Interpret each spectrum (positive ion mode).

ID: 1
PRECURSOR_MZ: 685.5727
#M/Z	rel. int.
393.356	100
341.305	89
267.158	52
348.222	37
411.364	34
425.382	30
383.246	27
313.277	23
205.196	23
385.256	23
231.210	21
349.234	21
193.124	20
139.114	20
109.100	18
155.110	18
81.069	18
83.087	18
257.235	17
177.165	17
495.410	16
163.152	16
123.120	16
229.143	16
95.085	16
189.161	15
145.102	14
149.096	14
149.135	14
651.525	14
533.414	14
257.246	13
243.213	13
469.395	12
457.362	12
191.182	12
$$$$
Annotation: Ion formula probably C39H77N2O7+. This ion alone may not settle the call. tR 17.4 min.

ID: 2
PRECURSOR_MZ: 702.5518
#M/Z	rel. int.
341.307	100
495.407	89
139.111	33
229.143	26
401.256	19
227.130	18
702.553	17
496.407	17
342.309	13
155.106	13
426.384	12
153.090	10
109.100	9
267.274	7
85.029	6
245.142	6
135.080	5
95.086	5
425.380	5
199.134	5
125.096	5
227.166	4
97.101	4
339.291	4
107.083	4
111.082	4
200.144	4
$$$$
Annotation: Fragments with one fitting formula: 139.111 C9H15O+, 135.080 C9H11O+, 109.100 C8H13+. No formula scored well. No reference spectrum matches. tR 17.4 min.

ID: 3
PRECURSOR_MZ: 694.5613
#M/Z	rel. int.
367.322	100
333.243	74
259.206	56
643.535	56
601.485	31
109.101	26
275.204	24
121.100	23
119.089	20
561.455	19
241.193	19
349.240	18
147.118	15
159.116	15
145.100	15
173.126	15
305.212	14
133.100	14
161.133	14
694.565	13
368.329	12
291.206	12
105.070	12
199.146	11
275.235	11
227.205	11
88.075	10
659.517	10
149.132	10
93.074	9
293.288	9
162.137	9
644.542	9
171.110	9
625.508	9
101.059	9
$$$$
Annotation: Fragments with one fitting formula: 159.116 C12H15+, 149.132 C11H17+, 109.101 C8H13+, 105.070 C8H9+, 88.075 C4H10NO+. No formula scored well. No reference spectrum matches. tR 17.5 min.

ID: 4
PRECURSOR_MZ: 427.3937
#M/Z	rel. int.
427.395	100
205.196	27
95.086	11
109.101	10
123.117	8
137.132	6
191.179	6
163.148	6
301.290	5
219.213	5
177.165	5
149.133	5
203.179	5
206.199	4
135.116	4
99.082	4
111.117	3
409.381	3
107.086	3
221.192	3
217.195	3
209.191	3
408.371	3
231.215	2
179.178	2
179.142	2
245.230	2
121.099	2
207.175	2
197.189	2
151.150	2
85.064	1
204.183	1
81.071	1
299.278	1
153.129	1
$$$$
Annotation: Ion C30H51O+, likely [M+H]+ of C30H50O; structure open. tR 17.5 min.
Peak assignments: 81.071 C6H9+; 85.064 C5H9O+; 95.086 C7H11+; 107.086 C8H11+; 109.101 C8H13+; 111.117 C8H15+; 123.117 C9H15+; 135.116 C10H15+; 137.132 C10H17+; 163.148 C12H19+; 179.142 C12H19O+; 179.178 C13H23+; 191.179 C14H23+; 197.189 C13H25O+; 203.179 C15H23+; 217.195 C16H25+; 409.381 C30H49+ (H2O lost); 427.395 precursor

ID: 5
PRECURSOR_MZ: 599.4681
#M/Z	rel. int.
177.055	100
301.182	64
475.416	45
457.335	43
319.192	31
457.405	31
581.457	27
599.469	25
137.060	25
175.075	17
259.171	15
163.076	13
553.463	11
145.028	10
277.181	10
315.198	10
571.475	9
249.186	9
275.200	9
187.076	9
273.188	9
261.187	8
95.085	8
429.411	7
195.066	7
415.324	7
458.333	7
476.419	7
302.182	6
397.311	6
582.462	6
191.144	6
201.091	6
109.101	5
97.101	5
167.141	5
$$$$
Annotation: The ion is C38H63O5+. A better scan would help confirm this. tR 17.5 min.
Peak assignments: 95.085 C7H11+; 97.101 C7H13+; 109.101 C8H13+; 137.060 C8H9O2+; 145.028 C9H5O2+; 163.076 C10H11O2+; 175.075 C11H11O2+; 177.055 C10H9O3+; 187.076 C12H11O2+; 201.091 C13H13O2+; 275.200 C18H27O2+; 397.311 C27H41O2+; 457.405 C31H53O2+; 581.457 C38H61O4+ (H2O lost); 599.469 precursor

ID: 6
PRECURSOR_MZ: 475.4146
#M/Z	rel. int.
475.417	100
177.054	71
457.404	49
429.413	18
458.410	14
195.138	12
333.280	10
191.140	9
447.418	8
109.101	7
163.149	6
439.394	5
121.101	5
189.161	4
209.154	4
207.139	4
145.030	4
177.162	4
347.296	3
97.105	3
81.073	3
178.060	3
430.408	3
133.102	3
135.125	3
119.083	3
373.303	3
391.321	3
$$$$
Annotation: Neutral losses: CO to 447.418. Fragments with one fitting formula: 109.101 C8H13+. No formula scored well. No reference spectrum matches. tR 17.5 min.

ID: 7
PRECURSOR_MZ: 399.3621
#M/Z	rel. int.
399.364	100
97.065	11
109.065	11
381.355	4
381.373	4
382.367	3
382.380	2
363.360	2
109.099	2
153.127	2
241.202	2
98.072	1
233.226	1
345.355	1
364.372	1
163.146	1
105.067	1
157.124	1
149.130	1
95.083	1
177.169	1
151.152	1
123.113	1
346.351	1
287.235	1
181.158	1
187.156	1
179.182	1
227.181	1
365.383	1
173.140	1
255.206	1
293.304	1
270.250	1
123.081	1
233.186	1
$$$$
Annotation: Fragments with one fitting formula: 153.127 C10H17O+, 109.065 C7H9O+, 97.065 C6H9O+. No formula scored well. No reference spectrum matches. tR 17.6 min.

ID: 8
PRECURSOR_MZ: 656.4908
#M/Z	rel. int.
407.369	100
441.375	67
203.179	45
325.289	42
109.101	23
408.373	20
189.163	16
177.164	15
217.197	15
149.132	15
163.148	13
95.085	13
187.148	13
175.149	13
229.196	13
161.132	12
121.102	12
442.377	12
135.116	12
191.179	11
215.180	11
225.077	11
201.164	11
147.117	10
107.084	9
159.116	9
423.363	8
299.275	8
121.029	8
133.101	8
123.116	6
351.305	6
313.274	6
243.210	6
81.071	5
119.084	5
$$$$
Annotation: Ion formula probably C40H66NO6+. tR 17.6 min.
Peak assignments: 95.085 C7H11+; 109.101 C8H13+; 119.084 C9H11+; 123.116 C9H15+; 135.116 C10H15+; 147.117 C11H15+; 149.132 C11H17+; 159.116 C12H15+; 161.132 C12H17+; 163.148 C12H19+; 177.164 C13H21+; 187.148 C14H19+; 189.163 C14H21+; 191.179 C14H23+; 201.164 C15H21+; 203.179 C15H23+; 215.180 C16H23+; 225.077 C14H11NO2+•; 243.210 C18H27+; 313.274 C19H37O3+; 325.289 C24H37+; 351.305 C26H39+; 423.363 C30H47O+

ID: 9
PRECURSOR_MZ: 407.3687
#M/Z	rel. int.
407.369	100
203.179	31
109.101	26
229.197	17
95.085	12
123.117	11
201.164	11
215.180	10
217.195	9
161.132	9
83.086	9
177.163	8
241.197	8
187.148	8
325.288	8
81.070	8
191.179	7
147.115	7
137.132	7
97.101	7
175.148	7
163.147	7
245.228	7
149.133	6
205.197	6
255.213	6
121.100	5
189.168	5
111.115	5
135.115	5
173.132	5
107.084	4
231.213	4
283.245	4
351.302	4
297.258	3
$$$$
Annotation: Fragments with one fitting formula: 173.132 C13H17+, 161.132 C12H17+, 149.133 C11H17+, 137.132 C10H17+, 123.117 C9H15+, 109.101 C8H13+, 97.101 C7H13+, 95.085 C7H11+, 81.070 C6H9+. No formula scored well. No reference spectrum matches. tR 17.7 min.

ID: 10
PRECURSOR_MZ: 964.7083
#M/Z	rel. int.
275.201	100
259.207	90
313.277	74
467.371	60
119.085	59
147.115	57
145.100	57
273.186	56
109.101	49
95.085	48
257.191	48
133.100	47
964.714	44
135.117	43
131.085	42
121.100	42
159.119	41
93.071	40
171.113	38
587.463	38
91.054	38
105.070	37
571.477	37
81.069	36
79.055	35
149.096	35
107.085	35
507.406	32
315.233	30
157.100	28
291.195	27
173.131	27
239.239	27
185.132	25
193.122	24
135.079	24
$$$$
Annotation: Fragments with one fitting formula: 149.096 C10H13O+, 135.117 C10H15+, 131.085 C10H11+, 119.085 C9H11+, 109.101 C8H13+, 107.085 C8H11+, 105.070 C8H9+, 95.085 C7H11+, 91.054 C7H7+, 81.069 C6H9+, 79.055 C6H7+. No formula scored well. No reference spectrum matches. tR 17.7 min.

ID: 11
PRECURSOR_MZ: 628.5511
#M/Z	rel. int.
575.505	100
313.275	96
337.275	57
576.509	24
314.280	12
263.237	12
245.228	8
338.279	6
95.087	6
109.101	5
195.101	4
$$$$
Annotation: The ion is C37H74NO6+. tR 17.7 min.
Peak assignments: 109.101 C8H13+; 195.101 C11H15O3+; 263.237 C18H31O+; 313.275 C22H35N+•; 337.275 C24H35N+•

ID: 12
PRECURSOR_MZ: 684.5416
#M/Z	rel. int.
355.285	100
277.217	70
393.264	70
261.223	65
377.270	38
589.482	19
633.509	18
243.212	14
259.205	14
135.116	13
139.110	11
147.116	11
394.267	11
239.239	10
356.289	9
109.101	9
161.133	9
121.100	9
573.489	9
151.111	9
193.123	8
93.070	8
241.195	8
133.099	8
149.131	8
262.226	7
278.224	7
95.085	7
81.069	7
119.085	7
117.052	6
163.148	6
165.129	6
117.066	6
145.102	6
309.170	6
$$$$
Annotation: Fragments with one fitting formula: 163.148 C12H19+, 161.133 C12H17+, 151.111 C10H15O+, 147.116 C11H15+, 135.116 C10H15+, 119.085 C9H11+, 109.101 C8H13+, 95.085 C7H11+, 93.070 C7H9+, 81.069 C6H9+. No formula scored well. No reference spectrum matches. tR 17.7 min.

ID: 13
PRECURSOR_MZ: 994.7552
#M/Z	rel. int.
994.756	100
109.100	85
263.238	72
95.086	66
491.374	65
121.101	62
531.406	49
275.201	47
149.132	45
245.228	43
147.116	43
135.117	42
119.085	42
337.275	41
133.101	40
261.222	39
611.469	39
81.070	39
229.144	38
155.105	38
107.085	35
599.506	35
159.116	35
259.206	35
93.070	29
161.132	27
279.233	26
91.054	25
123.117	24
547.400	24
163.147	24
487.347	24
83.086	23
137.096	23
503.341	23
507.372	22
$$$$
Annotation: Fragments with one fitting formula: 161.132 C12H17+, 159.116 C12H15+, 149.132 C11H17+, 147.116 C11H15+, 137.096 C9H13O+, 135.117 C10H15+, 123.117 C9H15+, 119.085 C9H11+, 109.100 C8H13+, 107.085 C8H11+, 95.086 C7H11+, 93.070 C7H9+, 91.054 C7H7+, 83.086 C6H11+, 81.070 C6H9+. No formula scored well. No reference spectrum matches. tR 17.7 min.

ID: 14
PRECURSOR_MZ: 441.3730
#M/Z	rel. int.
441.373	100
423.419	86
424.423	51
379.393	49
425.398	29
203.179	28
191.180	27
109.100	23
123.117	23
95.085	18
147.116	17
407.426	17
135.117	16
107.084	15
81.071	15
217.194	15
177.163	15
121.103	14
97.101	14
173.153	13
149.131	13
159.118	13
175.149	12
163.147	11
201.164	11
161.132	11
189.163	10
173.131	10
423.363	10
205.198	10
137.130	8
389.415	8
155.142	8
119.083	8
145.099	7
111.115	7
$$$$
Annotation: The ion is C30H49O2+. A better scan would help confirm this. tR 17.8 min.

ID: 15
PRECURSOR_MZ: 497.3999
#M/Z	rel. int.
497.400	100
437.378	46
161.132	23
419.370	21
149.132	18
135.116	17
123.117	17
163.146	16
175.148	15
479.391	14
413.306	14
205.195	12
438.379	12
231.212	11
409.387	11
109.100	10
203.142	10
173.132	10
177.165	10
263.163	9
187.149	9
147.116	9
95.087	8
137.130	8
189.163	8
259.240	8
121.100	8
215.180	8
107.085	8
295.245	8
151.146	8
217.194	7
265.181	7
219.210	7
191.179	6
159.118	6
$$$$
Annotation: Ion formula probably C33H53O3+. A better scan would help confirm this. tR 17.8 min.
Peak assignments: 107.085 C8H11+; 109.100 C8H13+; 123.117 C9H15+; 135.116 C10H15+; 147.116 C11H15+; 149.132 C11H17+; 161.132 C12H17+; 173.132 C13H17+; 175.148 C13H19+; 189.163 C14H21+; 191.179 C14H23+; 203.142 C14H19O+; 205.195 C15H25+; 217.194 C16H25+; 219.210 C16H27+; 259.240 C19H31+; 263.163 C16H23O3+; 437.378 C31H49O+ (C2H4O2 lost); 497.400 precursor
Structure candidates for C33H52O3 [M+H]+, most likely first: C=C(C)C1CCC2(C(C)=O)CCC3(C)C(CCC4C5(C)CCC(OC(C)=O)C(C)(C)C5CCC43C)C12: 0.05; CC(=O)OC1CCC2(C)C(CCC3(C)C2CCC2C4=CC(C)(C)CCC4(C(C)=O)CCC23C)C1(C)C: 0.04; C=CCOC(=O)C12CCC(C(=C)C)C1C1CCC3C4(C)CCC(O)C(C)(C)C4CCC3(C)C1(C)CC2: 0.04; CC(=O)OC1CCC2(C)C(CCC3(C)C2CC=C2C4C(C)C(C)CCC4(C)CCC23C)C1(C)C(C)=O: 0.03; none of these: 0.84

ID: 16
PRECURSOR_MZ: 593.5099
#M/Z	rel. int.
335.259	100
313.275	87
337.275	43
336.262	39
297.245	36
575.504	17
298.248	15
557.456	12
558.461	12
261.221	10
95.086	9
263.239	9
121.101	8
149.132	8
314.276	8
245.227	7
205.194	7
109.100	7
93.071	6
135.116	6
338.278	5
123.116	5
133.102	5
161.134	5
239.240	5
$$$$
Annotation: Fragments with one fitting formula: 149.132 C11H17+, 135.116 C10H15+, 123.116 C9H15+, 95.086 C7H11+. No formula scored well. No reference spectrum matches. tR 17.8 min.

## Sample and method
Organism or sample type: Euphorbia segetalis
Instrument: Maxis II q-TOF
Study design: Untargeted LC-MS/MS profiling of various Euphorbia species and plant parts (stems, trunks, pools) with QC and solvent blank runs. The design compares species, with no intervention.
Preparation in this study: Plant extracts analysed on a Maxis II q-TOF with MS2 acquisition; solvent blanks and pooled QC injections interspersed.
Project: Various plant parts
